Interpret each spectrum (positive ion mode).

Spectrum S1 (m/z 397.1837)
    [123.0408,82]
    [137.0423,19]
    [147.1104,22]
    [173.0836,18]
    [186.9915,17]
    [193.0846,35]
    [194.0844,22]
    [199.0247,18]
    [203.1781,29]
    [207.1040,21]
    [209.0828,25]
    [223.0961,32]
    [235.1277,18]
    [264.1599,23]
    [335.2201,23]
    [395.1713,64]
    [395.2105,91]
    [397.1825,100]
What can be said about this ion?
Ion formula probably C18H30NaO8+. This scan alone may not settle the call. Elutes at 819 s.

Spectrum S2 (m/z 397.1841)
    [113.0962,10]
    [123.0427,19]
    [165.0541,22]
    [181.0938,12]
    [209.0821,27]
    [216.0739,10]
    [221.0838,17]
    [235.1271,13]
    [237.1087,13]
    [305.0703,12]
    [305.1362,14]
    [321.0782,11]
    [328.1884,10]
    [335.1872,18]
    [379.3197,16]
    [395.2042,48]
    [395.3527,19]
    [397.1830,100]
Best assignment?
Ion formula probably C18H30NaO8+. This scan alone may not settle the call. Elutes at 825 s.

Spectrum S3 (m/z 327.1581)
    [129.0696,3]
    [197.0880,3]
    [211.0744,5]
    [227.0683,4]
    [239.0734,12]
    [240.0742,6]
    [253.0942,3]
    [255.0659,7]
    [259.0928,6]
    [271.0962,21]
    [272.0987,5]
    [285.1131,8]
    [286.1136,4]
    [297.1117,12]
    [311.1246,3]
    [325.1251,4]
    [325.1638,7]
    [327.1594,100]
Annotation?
Precursor loses C4H8 to 271.0962. Composition C20H23O4+; not identified further. This scan alone may not settle the call. Elutes at 824 s.

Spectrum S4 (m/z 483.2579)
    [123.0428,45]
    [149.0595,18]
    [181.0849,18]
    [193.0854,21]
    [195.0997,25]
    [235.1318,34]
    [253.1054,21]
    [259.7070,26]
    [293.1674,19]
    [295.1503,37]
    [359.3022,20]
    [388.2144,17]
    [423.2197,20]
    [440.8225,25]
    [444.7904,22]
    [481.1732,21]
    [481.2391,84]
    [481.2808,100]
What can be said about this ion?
No formula scored well. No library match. Elutes at 821 s.

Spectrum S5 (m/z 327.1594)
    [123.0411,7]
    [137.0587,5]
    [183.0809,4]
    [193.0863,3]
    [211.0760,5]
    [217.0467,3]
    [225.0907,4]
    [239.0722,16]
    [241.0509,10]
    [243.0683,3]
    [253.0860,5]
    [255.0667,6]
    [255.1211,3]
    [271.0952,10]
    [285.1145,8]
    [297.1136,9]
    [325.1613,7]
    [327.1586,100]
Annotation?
Ion C20H23O4+, likely [M+H]+ of C20H22O4; structure open. Elutes at 823 s.

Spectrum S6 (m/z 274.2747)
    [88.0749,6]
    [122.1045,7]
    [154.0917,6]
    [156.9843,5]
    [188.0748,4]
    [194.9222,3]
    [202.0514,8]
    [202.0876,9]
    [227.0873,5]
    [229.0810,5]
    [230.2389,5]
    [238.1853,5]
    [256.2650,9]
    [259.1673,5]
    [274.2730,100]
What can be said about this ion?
Precursor loses H2O to 256.2650. Ion formula probably C16H36NO2+. Elutes at 821 s.

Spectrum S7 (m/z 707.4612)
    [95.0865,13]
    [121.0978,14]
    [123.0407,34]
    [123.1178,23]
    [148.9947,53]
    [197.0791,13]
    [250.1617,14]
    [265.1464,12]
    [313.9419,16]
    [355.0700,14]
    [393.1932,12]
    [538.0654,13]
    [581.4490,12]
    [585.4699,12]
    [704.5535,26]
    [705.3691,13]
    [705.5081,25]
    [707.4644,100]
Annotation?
Low-mass fragments fit 121.0978 C4H13N2O2+. No formula scored well. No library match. Elutes at 824 s.

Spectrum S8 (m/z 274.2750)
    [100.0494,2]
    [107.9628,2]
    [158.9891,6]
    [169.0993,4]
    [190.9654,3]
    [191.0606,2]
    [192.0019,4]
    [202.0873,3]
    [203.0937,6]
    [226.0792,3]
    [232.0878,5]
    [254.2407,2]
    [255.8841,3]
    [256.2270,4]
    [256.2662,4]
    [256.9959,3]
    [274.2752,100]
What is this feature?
Ion formula probably C16H36NO2+. This scan alone may not settle the call. Elutes at 823 s.

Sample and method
Organism: Citrus sinensis
Mass spectrometer: maXis 4G
Preparation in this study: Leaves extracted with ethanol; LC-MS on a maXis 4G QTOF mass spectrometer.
Run details: method: maXis 4G LC-MS; material: leaf; extract: ethanol
Study: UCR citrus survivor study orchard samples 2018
